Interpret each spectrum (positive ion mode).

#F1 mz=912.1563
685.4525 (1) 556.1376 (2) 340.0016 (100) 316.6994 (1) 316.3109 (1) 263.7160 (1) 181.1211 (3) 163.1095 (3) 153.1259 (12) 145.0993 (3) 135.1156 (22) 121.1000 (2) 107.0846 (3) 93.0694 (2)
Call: [M+H]+ of C27H44N7O20P3S; a weak lead is 3-Hydroxy-3-methylglutaryl-CoA, CC(O)(CC(=O)O)CC(=O)SCCNC(=O)CCNC(=O)C(O)C(C)(C)COP(=O)(O)OP(=O)(O)OCC1OC(n2cnc3c(N)ncnc32)C(O)C1OP(=O)(O)O or something close to it. (p = 0.54). Elutes at 20.0 min.
Possible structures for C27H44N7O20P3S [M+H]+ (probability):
38% 3-Hydroxy-3-methylglutaryl-CoA, CC(O)(CC(=O)O)CC(=O)SCCNC(=O)CCNC(=O)C(O)C(C)(C)COP(=O)(O)OP(=O)(O)OCC1OC(n2cnc3c(N)ncnc32)C(O)C1OP(=O)(O)O
62% other
Assigned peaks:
135.1156 C10H15+

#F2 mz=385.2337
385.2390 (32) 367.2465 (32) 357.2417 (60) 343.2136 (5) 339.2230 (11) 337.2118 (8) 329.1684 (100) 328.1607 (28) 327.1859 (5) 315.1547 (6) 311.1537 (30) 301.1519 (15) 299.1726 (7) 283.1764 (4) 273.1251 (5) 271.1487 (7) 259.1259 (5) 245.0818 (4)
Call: The ion is C24H33O4+. A better scan would help confirm this. Much of the strong signal is not assigned to this ion. Elutes at 20.1 min.

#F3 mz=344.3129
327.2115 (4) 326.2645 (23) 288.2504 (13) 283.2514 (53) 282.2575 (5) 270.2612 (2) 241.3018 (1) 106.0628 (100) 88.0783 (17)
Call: Ion C20H42NO3+, likely [M+H]+ of C20H41NO3; structure open. Elutes at 20.1 min.

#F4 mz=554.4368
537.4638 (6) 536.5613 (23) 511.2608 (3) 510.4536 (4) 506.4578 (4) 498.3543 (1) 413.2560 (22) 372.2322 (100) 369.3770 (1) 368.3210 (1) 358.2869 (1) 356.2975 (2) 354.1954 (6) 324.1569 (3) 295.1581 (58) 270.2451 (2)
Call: The ion is C32H60NO6+. A better scan would help confirm this. Elutes at 20.2 min.

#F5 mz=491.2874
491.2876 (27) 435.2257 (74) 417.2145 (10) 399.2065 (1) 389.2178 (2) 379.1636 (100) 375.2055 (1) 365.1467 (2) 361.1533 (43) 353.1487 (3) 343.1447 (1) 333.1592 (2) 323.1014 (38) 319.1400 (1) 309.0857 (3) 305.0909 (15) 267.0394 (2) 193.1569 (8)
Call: Ion C28H44O5P+, likely [M+H]+ of C28H43O5P; structure open. (p = 0.85). Elutes at 20.2 min.
Assigned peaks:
193.1569 C13H21O+
305.0909 C16H18O4P+ (loss of C12H26O)
323.1014 C16H20O5P+ (loss of C12H24)
361.1533 C20H26O4P+ (loss of C8H18O)
379.1636 C20H28O5P+ (loss of C8H16)
417.2145 C24H34O4P+ (loss of C4H10O)
435.2257 C24H36O5P+ (loss of C4H8)
491.2876 C28H44O5P+ (precursor)

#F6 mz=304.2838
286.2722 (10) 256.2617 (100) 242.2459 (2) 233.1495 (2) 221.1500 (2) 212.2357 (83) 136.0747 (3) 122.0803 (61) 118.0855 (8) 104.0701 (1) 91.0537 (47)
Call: Fragments with one fitting formula: 122.0803 C4H12NO3+, 118.0855 C5H12NO2+, 91.0537 C7H7+. Formula: undetermined. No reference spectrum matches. Elutes at 20.4 min.

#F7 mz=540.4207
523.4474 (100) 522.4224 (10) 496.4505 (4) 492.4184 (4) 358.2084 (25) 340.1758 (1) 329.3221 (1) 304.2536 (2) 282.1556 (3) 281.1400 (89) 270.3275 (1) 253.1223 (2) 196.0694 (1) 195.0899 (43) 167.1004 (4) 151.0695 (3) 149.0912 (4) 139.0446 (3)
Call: Best ion formula, uncertain: C31H58NO6+. A better scan would help confirm this. Elutes at 20.5 min.

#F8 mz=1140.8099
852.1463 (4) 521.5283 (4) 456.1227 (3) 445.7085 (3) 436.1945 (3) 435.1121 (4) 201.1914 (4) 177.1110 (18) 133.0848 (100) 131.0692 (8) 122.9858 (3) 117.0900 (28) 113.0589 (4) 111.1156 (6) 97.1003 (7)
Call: [M+NH4]+ of C56H114O21; a weak lead is Polyethylene glycol cetyl ether, CCCCCCCCCCCCCCCCOCCOCCOCCOCCOCCOCCOCCOCCOCCOCCOCCOCCOCCOCCOCCOCCOCCOCCOCCOCCO or something close to it. (p = 0.52). Elutes at 20.5 min.
Possible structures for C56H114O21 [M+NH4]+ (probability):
52% Polyethylene glycol cetyl ether, CCCCCCCCCCCCCCCCOCCOCCOCCOCCOCCOCCOCCOCCOCCOCCOCCOCCOCCOCCOCCOCCOCCOCCOCCOCCO
3% CC(C)CCCCCCCCCCCCCOCCOCCOCCOCCOCCOCCOCCOCCOCCOCCOCCOCCOCCOCCOCCOCCOCCOCCOCCOCCO
45% other
Assigned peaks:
97.1003 C7H13+
111.1156 C8H15+
113.0589 C6H9O2+
117.0900 C6H13O2+
131.0692 C6H11O3+
133.0848 C6H13O3+
177.1110 C8H17O4+

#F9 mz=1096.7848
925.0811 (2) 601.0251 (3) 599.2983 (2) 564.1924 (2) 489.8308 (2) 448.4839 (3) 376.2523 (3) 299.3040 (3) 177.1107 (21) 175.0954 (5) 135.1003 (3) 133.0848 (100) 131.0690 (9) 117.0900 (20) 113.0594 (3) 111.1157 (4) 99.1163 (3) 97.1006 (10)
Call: Ion C54H114NO20+, likely [M+NH4]+ of C54H110O20; structure open. (p = 0.77). Elutes at 20.6 min.
Possible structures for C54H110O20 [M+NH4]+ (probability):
45% CCCCCCCCCCCCCCCCOCCOCCOCCOCCOCCOCCOCCOCCOCCOCCOCCOCCOCCOCCOCCOCCOCCOCCOCCO
55% other
Assigned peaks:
97.1006 C7H13+
117.0900 C6H13O2+
131.0690 C6H11O3+
133.0848 C6H13O3+
175.0954 C8H15O4+
177.1107 C8H17O4+

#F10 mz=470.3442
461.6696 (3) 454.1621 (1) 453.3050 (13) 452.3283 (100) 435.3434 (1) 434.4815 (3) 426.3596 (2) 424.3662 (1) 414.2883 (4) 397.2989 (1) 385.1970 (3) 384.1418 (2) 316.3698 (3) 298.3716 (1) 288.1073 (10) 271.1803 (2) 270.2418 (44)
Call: Best ion formula, uncertain: C26H48NO6+. A better scan would help confirm this. Elutes at 20.6 min.

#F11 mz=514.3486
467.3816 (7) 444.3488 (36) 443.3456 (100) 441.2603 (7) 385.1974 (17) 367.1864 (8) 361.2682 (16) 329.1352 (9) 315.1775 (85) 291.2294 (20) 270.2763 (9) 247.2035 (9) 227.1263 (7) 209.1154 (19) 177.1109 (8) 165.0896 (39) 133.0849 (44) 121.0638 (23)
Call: Ion C31H48NO5+, likely [M+NH4]+ of C31H44O5; structure open. Elutes at 20.6 min.

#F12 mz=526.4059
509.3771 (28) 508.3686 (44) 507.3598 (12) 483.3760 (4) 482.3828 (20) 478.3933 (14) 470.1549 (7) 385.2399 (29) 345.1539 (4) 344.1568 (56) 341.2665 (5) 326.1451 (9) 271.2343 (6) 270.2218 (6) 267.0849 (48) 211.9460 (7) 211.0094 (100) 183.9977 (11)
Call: Best ion formula, uncertain: C30H56NO6+. A better scan would help confirm this. Elutes at 20.7 min.

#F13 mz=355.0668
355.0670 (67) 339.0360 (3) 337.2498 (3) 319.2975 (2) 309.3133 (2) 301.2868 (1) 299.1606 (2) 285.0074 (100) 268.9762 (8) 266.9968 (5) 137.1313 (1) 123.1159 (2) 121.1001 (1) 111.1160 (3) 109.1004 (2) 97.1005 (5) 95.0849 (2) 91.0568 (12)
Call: Likely siloxane background ion. (p = 0.95). Elutes at 20.7 min.

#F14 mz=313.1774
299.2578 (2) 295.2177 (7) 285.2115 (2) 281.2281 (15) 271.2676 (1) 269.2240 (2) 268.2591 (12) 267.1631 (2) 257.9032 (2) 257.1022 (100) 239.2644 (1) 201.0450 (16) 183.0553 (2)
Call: Best ion formula, uncertain: C20H25O3+. A better scan would help confirm this. Much of the strong signal is not assigned to this ion. Elutes at 20.7 min.

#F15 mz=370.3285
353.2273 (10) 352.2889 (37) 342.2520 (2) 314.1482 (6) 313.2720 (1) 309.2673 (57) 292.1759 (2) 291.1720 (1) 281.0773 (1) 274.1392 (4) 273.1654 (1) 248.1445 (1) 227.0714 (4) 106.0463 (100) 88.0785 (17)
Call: Best ion formula, uncertain: C22H44NO3+. Much of the strong signal is not assigned to this ion. Elutes at 20.8 min.

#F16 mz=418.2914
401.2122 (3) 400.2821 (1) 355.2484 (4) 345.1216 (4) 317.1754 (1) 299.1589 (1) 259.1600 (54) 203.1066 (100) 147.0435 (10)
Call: Best ion formula, uncertain: C25H40NO4+. A better scan would help confirm this. Elutes at 20.8 min.

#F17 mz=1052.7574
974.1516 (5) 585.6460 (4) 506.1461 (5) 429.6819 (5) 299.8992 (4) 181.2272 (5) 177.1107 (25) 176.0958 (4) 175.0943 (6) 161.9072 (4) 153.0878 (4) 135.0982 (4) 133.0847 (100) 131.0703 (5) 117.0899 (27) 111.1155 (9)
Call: Ion C52H110NO19+, likely [M+NH4]+ of C52H106O19; structure open. (p = 0.78). Elutes at 20.8 min.
Possible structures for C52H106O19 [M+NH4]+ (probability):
45% CCCCCCCCCCCCCCCCOCCOCCOCCOCCOCCOCCOCCOCCOCCOCCOCCOCCOCCOCCOCCOCCOCCOCCO
55% other
Assigned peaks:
111.1155 C8H15+
117.0899 C6H13O2+
133.0847 C6H13O3+
175.0943 C8H15O4+
177.1107 C8H17O4+

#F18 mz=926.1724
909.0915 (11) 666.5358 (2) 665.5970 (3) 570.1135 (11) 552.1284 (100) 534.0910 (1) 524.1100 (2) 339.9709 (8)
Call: Best ion formula, uncertain: C28H47N7O20P3S+. (p = 0.57). Elutes at 21.0 min.

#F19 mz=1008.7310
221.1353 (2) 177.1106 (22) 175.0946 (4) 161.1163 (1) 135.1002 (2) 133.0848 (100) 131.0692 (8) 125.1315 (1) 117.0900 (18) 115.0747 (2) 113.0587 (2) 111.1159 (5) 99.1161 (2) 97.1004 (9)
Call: [M+NH4]+ of C50H102O18; a weak lead is CCCCCCCCCCCCCCCCOCCOCCOCCOCCOCCOCCOCCOCCOCCOCCOCCOCCOCCOCCOCCOCCOCCO or something close to it. (p = 0.52). Elutes at 21.0 min.
Possible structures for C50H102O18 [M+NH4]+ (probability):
52% CCCCCCCCCCCCCCCCOCCOCCOCCOCCOCCOCCOCCOCCOCCOCCOCCOCCOCCOCCOCCOCCOCCO
48% other
Assigned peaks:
97.1004 C7H13+
111.1159 C8H15+
117.0900 C6H13O2+
131.0692 C6H11O3+
133.0848 C6H13O3+
177.1106 C8H17O4+

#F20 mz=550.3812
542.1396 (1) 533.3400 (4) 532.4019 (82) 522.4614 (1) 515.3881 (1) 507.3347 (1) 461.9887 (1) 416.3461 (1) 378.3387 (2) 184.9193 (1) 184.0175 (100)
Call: Best ion formula, uncertain: C28H57NO7P+. A better scan would help confirm this. Elutes at 21.1 min.

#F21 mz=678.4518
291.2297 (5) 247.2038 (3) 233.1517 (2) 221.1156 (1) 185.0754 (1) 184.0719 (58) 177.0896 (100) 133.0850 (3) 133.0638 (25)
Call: Candidate ion formulas, none certain: C38H64NO9+ (score 0.83, explains 96%). The first would be C38H63NO9 as [M+H]+. Under C38H64NO9+: peaks explained: 291.2297 C19H31O2+, 177.0896 C11H13O2+, 133.0638 C9H9O+. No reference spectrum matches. Elutes at 21.1 min.

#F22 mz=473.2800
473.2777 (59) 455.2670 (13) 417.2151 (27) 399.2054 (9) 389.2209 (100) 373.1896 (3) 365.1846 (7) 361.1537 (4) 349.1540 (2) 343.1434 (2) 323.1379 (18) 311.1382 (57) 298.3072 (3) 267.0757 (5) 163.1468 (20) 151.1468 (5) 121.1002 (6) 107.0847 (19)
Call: Fragments with one fitting formula: 163.1468 C12H19+, 151.1468 C11H19+, 121.1002 C9H13+, 107.0847 C8H11+. Formula: undetermined. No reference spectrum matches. Elutes at 21.1 min.

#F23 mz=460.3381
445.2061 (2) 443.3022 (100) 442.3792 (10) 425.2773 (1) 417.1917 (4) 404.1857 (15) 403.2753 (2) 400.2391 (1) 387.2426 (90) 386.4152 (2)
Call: The ion is C28H46NO4+. A better scan would help confirm this. Elutes at 21.1 min.

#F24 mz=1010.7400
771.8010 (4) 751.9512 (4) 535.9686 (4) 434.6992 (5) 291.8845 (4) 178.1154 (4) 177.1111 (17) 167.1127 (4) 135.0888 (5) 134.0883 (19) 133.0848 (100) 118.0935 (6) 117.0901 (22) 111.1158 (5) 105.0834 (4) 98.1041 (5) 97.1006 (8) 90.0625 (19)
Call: Ion C50H106NO18+, likely [M+NH4]+ of C50H102O18; structure open. What was isolated is the M+2 isotope of that ion. (p = 0.72). Elutes at 21.2 min.

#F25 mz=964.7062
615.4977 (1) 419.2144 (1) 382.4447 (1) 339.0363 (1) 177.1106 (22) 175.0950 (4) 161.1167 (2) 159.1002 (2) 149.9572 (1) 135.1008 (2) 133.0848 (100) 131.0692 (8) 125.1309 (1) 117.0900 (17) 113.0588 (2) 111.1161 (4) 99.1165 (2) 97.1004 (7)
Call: Ion C48H102NO17+, likely [M+NH4]+ of C48H98O17; structure open. Likely class: Organooxygen compounds. (p = 0.83). Elutes at 21.2 min.
Possible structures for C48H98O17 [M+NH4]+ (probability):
47% CCCCCCCCCCCCCCCCOCCOCCOCCOCCOCCOCCOCCOCCOCCOCCOCCOCCOCCOCCOCCOCCO
53% other
Assigned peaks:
97.1004 C7H13+
117.0900 C6H13O2+
131.0692 C6H11O3+
133.0848 C6H13O3+
175.0950 C8H15O4+
177.1106 C8H17O4+

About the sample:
Species: Homo sapiens
Instrument: LTQ Orbitrap Velos
Preparation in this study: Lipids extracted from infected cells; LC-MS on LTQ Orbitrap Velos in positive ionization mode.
Sample: strain: 2B4; method: lipidomics, positive ionization, LTQ Orbitrap Velos; material: cells; dose: MOI 5; time: 72 h post-infection; treatment: icSARS-CoV delta ORF6 mutant infection
Study: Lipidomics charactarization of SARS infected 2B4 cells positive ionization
